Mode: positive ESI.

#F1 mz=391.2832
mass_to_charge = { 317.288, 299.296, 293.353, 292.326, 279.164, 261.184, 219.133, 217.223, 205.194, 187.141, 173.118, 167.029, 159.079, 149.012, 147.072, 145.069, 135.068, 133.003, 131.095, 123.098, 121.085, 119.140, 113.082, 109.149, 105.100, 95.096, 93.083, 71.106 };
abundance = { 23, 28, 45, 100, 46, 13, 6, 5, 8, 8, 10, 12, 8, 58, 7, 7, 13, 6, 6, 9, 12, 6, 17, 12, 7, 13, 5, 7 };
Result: Tentative composition C24H39O4+. RT = 60.7 min

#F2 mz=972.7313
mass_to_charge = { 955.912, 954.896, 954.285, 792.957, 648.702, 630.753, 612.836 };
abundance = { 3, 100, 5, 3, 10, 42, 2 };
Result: Ion formula C54H102NO13+; adduct and structure open. A better scan would help confirm this. Much of the strong signal is not assigned to this ion. RT = 60.7 min

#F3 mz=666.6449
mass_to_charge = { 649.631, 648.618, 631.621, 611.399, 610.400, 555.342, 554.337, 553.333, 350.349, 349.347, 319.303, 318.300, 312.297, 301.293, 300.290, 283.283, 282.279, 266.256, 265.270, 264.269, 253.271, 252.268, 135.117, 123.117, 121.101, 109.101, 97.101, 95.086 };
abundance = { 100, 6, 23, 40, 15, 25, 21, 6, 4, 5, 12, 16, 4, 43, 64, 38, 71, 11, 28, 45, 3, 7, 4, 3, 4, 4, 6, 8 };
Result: Fragments with one fitting formula: 97.101 C7H13+, 95.086 C7H11+. RT = 60.7 min

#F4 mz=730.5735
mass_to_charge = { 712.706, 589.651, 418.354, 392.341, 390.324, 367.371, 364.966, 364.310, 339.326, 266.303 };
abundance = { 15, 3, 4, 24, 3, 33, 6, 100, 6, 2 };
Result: Tentative composition C41H81NO7P+. Estimated probability 0.54. RT = 61.0 min.
Assigned peaks: m/z 339.326 C22H43O2+

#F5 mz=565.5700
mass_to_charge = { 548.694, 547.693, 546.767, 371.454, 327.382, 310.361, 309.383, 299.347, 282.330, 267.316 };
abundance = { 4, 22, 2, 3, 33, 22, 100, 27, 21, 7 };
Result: Ion formula C36H73N2O2+; adduct and structure open. A better scan would help confirm this. Much of the strong signal is not assigned to this ion. RT = 61.0 min

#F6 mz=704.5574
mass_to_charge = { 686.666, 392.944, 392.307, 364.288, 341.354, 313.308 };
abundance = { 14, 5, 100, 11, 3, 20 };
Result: Tentative composition C39H79NO7P+. Class: Glycerophospholipids. Estimated probability 0.87. RT = 61.0 min.
Assigned peaks: m/z 313.308 C20H41O2+

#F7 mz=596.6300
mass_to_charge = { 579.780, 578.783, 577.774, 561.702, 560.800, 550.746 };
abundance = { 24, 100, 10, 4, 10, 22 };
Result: Reads as inorganic or metal-containing ion. A better scan would help confirm this. Estimated probability 0.78. RT = 61.0 min

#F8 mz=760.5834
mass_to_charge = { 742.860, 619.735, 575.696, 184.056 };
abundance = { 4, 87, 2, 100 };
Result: Ion formula C42H83NO8P+; adduct and structure open. RT = 61.1 min

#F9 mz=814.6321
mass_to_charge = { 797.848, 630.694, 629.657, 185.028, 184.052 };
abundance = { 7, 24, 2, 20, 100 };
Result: Tentatively the lipid PC 38:2 (C46H88NO8P, [M+H]+). A better scan would help confirm this. Estimated probability 0.69. RT = 61.1 min.
Assigned peaks: m/z 630.694 C44H88N+ (C2HO8P lost)

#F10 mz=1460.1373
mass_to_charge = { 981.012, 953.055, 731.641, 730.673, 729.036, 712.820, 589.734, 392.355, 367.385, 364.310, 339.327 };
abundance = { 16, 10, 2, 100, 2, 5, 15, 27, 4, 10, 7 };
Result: Ion formula C82H161N2O14P2+; adduct and structure open. Another ion of the same compound would help confirm this. Much of the strong signal is not assigned to this ion. RT = 61.1 min

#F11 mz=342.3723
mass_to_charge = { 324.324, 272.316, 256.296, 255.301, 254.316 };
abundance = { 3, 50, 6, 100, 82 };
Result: Ion formula C22H48NO+; adduct and structure open. A better scan would help confirm this. Much of the strong signal is not assigned to this ion. RT = 61.2 min

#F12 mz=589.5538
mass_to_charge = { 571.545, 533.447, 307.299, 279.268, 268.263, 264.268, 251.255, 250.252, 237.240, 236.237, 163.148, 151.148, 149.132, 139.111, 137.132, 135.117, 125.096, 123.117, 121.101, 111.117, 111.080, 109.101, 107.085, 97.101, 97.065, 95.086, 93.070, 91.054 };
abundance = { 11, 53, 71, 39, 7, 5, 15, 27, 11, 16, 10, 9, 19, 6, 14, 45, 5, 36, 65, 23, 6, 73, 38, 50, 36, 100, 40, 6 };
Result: Ion C39H73O3+, likely [M+H]+ of C39H72O3; structure open. Estimated probability 0.87. RT = 61.2 min.
Assigned peaks: m/z 91.054 C7H7+ | m/z 93.070 C7H9+ | m/z 95.086 C7H11+ | m/z 97.065 C6H9O+ | m/z 97.101 C7H13+ | m/z 107.085 C8H11+ | m/z 109.101 C8H13+ | m/z 111.080 C7H11O+ | m/z 111.117 C8H15+ | m/z 121.101 C9H13+ | m/z 123.117 C9H15+ | m/z 125.096 C8H13O+ | m/z 135.117 C10H15+ | m/z 137.132 C10H17+ | m/z 139.111 C9H15O+ | m/z 149.132 C11H17+ | m/z 151.148 C11H19+ | m/z 163.148 C12H19+ | m/z 279.268 C19H35O+ | m/z 307.299 C21H39O+ | m/z 571.545 C39H71O2+ (H2O lost)

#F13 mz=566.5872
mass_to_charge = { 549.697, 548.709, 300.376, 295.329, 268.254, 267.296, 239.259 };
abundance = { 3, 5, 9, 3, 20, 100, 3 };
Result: Ion formula C37H76NO2+; adduct and structure open. A better scan would help confirm this. Much of the strong signal is not assigned to this ion. RT = 61.2 min

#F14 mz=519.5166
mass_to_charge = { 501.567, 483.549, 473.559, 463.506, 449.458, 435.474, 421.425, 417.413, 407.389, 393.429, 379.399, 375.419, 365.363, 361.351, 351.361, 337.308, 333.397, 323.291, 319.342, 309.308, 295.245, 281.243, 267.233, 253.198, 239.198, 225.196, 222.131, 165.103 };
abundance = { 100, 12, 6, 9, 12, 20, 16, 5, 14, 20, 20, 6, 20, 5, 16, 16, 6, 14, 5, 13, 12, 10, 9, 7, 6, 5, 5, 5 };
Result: Tentative composition C35H67O2+. A better scan would help confirm this. Much of the strong signal is not assigned to this ion. RT = 61.4 min

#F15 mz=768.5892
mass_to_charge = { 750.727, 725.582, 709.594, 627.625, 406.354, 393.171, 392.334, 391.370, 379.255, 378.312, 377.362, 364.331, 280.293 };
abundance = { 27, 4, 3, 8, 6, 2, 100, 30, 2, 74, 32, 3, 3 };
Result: Ion formula C44H83NO7P+; adduct and structure open. A better scan would help confirm this. RT = 61.5 min

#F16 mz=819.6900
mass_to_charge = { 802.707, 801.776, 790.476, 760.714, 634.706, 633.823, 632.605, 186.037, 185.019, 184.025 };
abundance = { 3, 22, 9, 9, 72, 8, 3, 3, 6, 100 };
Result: Tentative composition C46H96N2O7P+. A better scan would help confirm this. RT = 61.6 min

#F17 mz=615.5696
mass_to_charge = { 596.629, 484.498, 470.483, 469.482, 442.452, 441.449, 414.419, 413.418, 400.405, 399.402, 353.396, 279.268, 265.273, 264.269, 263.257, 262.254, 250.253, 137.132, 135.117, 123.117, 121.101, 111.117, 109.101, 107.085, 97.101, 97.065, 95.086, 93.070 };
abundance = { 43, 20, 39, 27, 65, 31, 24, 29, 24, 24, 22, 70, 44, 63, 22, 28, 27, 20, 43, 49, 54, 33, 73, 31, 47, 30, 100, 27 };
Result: Tentative composition C41H75O3+. Estimated probability 0.51. RT = 61.6 min.
Possible structures for C41H74O3 [M+H]+ (probability): CCCCCC=CCC=CCCCCCCCCC1(CCCCCCCCC=CCC=CCCCCC)OCC(CCO)O1 (38%) | none of these (62%)
Assigned peaks: m/z 93.070 C7H9+ | m/z 95.086 C7H11+ | m/z 97.065 C6H9O+ | m/z 97.101 C7H13+ | m/z 107.085 C8H11+ | m/z 109.101 C8H13+ | m/z 111.117 C8H15+ | m/z 121.101 C9H13+ | m/z 123.117 C9H15+ | m/z 135.117 C10H15+ | m/z 137.132 C10H17+ | m/z 279.268 C19H35O+ | m/z 400.405 C29H52+• | m/z 414.419 C30H54+• | m/z 442.452 C32H58+• | m/z 470.483 C34H62+• | m/z 484.498 C35H64+•

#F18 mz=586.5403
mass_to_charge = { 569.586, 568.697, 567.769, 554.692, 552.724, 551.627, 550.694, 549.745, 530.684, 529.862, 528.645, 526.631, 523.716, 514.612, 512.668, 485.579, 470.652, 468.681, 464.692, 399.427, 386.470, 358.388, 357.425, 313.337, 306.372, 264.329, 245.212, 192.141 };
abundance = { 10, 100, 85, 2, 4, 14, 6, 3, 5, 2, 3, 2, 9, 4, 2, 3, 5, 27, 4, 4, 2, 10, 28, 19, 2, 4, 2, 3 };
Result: Tentative composition C35H72NO5+. A better scan would help confirm this. Much of the strong signal is not assigned to this ion. RT = 61.6 min

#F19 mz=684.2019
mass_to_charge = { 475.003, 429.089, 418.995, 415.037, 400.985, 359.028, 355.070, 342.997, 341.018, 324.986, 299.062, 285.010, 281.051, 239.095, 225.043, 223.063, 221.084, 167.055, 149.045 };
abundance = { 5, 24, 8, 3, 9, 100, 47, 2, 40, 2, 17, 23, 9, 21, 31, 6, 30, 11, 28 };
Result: Reads as siloxane background ion. Estimated probability 0.95. RT = 61.6 min

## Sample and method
Organism: Homo sapiens
Acquired on: LTQ Orbitrap Velos
Preparation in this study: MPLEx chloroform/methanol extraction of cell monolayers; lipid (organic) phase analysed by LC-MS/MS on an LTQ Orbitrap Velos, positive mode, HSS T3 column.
Treatment: mock infection
Material: primary human airway epithelial cells
Time: 36 h
Method: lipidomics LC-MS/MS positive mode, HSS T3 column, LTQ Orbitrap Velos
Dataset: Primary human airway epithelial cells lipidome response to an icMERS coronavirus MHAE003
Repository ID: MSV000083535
